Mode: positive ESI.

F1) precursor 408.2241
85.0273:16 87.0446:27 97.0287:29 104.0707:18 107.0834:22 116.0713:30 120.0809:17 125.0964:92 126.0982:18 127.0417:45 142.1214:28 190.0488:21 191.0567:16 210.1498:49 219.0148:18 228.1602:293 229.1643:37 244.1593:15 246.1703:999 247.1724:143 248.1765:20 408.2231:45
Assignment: Neutral losses: C6H10O5 to 246.1703, C6H12O6 to 228.1602. By mass alone: 125.0964 C8H13O+. Formula: undetermined. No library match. Retention 0.5 min.

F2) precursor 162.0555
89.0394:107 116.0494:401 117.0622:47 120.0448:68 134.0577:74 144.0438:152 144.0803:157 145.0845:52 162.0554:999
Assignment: Neutral losses: H2O to 144.0438, C2H2O to 120.0448, CH2O2 to 116.0494. Ion C9H8NO2+, likely [M+H]+ of C9H7NO2; structure open. Likely class: Quinolines and derivatives. This scan alone may not settle the call. (p = 0.93). Retention 1.2 min.
Chance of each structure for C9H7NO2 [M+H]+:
- 2,8-Quinolinediol, O=c1ccc2cccc(O)c2[nH]1 12%
- quinoline-2,6-diol, Oc1ccc2nc(O)ccc2c1 4%
- Quinoline-4,8-diol, Oc1ccnc2c(O)cccc12 4%
- other 80%

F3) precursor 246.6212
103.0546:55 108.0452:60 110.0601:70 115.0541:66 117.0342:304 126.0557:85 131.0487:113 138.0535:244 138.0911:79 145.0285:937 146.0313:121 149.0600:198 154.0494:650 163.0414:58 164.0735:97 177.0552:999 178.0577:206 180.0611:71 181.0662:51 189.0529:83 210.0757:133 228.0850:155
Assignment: Formula: undetermined. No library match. Retention 0.7 min.

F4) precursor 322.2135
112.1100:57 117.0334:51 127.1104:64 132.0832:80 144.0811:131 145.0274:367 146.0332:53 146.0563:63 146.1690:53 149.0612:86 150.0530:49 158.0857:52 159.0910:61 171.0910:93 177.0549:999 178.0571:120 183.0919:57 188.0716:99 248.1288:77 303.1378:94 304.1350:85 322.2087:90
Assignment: Main product ions: 177.0549 C10H9O3+, 171.0910 C11H11N2+, 145.0274 C9H5O2+, 144.0811 C10H10N+. [M+H]+ of C17H27N3O3; best candidate, uncertain: COc1cc(C=CC(=O)NCCCCNCCCN)ccc1O. (p = 0.54). Retention 0.9 min.
Chance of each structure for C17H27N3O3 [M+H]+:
- COc1cc(C=CC(=O)NCCCCNCCCN)ccc1O 54%
- COc1cc(C=CC(=O)NCCCNCCCCN)ccc1O (in silico) 5%
- other 41%

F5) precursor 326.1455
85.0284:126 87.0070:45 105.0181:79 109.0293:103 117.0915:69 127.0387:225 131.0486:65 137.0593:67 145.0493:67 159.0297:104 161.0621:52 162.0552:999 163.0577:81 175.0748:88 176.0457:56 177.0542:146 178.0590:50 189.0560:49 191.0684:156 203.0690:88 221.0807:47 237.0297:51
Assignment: Best ion formula, uncertain: C12H24NO9+. The call may need more than this one scan. (p = 0.69). Retention 1.1 min.

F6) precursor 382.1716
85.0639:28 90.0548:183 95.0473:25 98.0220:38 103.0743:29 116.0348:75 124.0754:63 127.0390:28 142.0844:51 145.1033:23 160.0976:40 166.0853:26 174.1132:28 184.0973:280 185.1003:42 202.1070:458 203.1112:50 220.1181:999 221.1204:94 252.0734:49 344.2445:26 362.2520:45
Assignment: Neutral losses: C6H10O5 to 220.1181, C6H12O6 to 202.1070. Main product ions: 220.1181 C9H18NO5+, 202.1070 C9H16NO4+, 184.0973 C9H14NO3+, 124.0754 C7H10NO+, 116.0348 C4H6NO3+, 90.0548 C3H8NO2+. [M+H]+ of C15H27NO10; a weak lead is CC(C)(COC1OC(CO)C(O)C(O)C1O)C(O)C(=O)NCCC(=O)O or something close to it. (p = 0.55). Retention 0.7 min.
Chance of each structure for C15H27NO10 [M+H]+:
- CC(C)(COC1OC(CO)C(O)C(O)C1O)C(O)C(=O)NCCC(=O)O 24%
- other 76%

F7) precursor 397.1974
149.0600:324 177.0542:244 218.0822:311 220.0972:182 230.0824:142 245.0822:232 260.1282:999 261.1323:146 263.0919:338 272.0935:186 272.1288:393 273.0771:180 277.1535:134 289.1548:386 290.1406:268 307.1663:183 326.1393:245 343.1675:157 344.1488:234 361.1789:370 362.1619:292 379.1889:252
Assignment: Fragment formulas: 289.1548 C16H21N2O3+, 272.1288 C16H18NO3+, 263.0919 C14H15O5+, 260.1282 C15H18NO3+. Best ion formula, uncertain: C19H29N2O7+. (p = 0.69). Retention 0.7 min.

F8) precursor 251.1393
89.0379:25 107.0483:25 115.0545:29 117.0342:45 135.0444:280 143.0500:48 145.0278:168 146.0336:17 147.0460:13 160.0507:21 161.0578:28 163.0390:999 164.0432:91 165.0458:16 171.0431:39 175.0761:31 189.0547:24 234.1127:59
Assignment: Likely Caffeoyl putrescin, NCCCCNC(=O)C=Cc1ccc(O)c(O)c1 (C13H18N2O3, [M+H]+). Likely class: Cinnamic acids and derivatives. (p = 0.87). Retention 0.8 min.
Chance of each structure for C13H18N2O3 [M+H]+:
- Caffeoyl putrescin, NCCCCNC(=O)C=Cc1ccc(O)c(O)c1 87%
- other 13%

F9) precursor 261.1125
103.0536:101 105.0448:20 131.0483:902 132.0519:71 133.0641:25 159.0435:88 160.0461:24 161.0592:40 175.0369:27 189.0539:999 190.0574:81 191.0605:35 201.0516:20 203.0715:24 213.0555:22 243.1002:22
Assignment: Main product ions: 189.0539 C11H9O3+, 159.0435 C10H7O2+, 131.0483 C9H7O+, 103.0536 C8H7+. [M+H]+ of C15H16O4; a weak lead is Isomeranzin, COc1ccc2ccc(=O)oc2c1CC(=O)C(C)C or something close to it. Likely class: Coumarins and derivatives. (p = 0.56). Retention 0.0 min.
Chance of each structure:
- Meranzin, COc1ccc2ccc(=O)oc2c1CC(O)C(C)(C)O as [M+H-H2O]+ 13%
- Isomeranzin, COc1ccc2ccc(=O)oc2c1CC(=O)C(C)C as [M+H]+ 9%
- Meranzin, COc1ccc2ccc(=O)oc2c1CC1OC1(C)C as [M+H]+ 8%
- other 70%

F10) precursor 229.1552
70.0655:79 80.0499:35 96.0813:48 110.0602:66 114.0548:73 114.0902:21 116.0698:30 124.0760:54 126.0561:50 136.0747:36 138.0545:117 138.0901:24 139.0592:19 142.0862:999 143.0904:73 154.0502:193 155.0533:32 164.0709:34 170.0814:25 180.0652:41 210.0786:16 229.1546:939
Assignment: [M]+ of C11H21N2O3; best candidate, uncertain: Tmap, CC(C(=O)N1CCCC1C(=O)[O-])[N+](C)(C)C. This scan alone may not settle the call. (p = 0.63). Retention 0.4 min.
Chance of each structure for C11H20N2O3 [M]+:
- Tmap, CC(C(=O)N1CCCC1C(=O)[O-])[N+](C)(C)C 63%
- other 37%

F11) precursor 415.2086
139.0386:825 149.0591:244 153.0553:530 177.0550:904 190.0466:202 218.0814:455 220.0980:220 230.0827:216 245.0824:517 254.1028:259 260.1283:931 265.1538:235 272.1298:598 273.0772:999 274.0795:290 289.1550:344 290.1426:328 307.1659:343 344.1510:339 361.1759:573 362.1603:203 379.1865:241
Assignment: Neutral losses: 2 H2O to 379.1865, 3 H2O to 361.1759. By mass alone: 139.0386 C7H7O3+. Formula: undetermined. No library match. Retention 0.5 min.

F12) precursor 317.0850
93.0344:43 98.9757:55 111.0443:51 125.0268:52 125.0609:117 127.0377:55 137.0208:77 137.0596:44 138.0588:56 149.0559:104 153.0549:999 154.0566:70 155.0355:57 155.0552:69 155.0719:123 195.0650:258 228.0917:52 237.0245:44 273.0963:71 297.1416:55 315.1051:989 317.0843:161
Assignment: Best ion formula, uncertain: C11H18NaO9+. Another ion of the same compound would help confirm this. Retention 0.6 min.

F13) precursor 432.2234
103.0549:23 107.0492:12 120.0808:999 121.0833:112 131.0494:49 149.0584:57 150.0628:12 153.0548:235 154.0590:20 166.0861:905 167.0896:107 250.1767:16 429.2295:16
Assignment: By mass alone: 153.0548 C8H9O3+, 120.0808 C8H10N+. Formula: undetermined. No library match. Retention 0.5 min.

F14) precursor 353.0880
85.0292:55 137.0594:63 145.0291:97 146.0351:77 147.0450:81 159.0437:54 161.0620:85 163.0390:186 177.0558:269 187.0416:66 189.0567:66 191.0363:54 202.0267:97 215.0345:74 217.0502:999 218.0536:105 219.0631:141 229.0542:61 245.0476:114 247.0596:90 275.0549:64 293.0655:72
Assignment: Neutral losses: C6H8O6 to 177.0558. Formula: undetermined. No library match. Retention 0.8 min.

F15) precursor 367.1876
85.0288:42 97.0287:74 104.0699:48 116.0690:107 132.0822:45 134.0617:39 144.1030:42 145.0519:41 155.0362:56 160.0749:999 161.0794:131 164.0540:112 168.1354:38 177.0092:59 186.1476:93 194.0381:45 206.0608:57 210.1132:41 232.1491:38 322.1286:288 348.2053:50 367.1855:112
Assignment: Neutral losses: C2H7N to 322.1286. Ion C18H27N2O6+, likely [M+H]+ of C18H26N2O6; structure open. This scan alone may not settle the call. (p = 0.93). Retention 0.4 min.
Chance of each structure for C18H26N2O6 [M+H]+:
- CN(C)CCc1c[nH]c2ccc(OC3OC(CO)C(O)C(O)C3O)cc12 48%
- CN(C)CCc1c[nH]c2cc(OC3OC(CO)C(O)C(O)C3O)ccc12 17%
- other 35%

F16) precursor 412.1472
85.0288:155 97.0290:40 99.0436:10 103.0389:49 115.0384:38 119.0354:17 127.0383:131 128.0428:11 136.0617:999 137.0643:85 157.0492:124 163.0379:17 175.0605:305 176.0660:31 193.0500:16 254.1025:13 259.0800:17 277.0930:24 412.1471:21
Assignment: Main product ions: 157.0492 C7H9O4+, 136.0617 C5H6N5+, 127.0383 C6H7O3+, 85.0288 C4H5O2+. Best ion formula, uncertain: C16H22N5O8+. (p = 0.59). Retention 0.7 min.

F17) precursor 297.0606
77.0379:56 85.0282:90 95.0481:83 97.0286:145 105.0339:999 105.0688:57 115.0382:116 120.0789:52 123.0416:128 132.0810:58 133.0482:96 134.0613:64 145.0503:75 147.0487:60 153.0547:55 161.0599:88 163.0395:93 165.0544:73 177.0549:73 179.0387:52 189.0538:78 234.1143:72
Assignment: Fragments: 105.0339 C7H5O+, 97.0286 C5H5O2+. Ion C13H13O8+, likely [M+H]+ of C13H12O8; structure open. (p = 0.77). Retention 0.8 min.

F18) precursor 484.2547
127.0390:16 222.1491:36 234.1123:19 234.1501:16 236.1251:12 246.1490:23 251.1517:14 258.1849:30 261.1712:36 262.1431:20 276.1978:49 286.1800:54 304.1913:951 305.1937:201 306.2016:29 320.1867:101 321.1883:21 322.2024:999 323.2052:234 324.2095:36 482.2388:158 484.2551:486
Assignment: Neutral losses: C6H10O5 to 322.2024, C6H12O6 to 304.1913. Peaks explained: 304.1913 C18H26NO3+, 286.1800 C18H24NO2+. Ion C24H38NO9+, likely [M+H]+ of C24H37NO9; structure open. Retention 0.7 min.

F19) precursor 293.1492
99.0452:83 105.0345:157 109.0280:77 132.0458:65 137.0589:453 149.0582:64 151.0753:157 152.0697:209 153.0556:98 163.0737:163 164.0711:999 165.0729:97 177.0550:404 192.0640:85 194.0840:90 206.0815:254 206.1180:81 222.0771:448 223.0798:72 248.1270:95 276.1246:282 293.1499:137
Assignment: Assigned ions: 206.0815 C11H12NO3+, 177.0550 C10H9O3+, 164.0711 C9H10NO2+, 152.0697 C8H10NO2+, 151.0753 C9H11O2+, 137.0589 C8H9O2+. Best ion formula, uncertain: C15H21N2O4+. (p = 0.78). Retention 1.2 min.

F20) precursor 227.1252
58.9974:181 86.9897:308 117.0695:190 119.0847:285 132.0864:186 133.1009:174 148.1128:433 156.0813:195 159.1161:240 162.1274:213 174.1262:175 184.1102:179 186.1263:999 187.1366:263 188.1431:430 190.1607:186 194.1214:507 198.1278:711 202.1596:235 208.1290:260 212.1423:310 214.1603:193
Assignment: By mass alone: 162.1274 C11H16N+, 119.0847 C9H11+. Formula: undetermined. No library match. Retention 1.2 min.

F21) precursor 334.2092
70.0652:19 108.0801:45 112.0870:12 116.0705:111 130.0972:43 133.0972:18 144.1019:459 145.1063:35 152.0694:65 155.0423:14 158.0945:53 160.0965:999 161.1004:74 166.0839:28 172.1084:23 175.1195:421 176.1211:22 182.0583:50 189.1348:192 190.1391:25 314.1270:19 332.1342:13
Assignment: By mass alone: 160.0965 C7H14NO3+, 144.1019 C7H14NO2+, 116.0705 C5H10NO2+. Formula: undetermined. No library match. Retention 0.2 min.

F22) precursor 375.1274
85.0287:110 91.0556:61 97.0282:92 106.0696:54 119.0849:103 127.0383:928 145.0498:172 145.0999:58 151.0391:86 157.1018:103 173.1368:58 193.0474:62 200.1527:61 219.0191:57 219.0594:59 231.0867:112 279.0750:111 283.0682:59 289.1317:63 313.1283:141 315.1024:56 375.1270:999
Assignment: By mass alone: 119.0849 C9H11+, 97.0282 C5H5O2+, 85.0287 C4H5O2+. Formula: undetermined. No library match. Retention 1.2 min.

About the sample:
Source given for the study: food metagenome
Acquired on: maXis
Extract: ethanol
Method: dilution 1x
Study: GFOP - Food - Plate16 fruit/veg
Keywords: Global FoodOmics, GFOP, food, fruit, vegetable, metabolome
Accession: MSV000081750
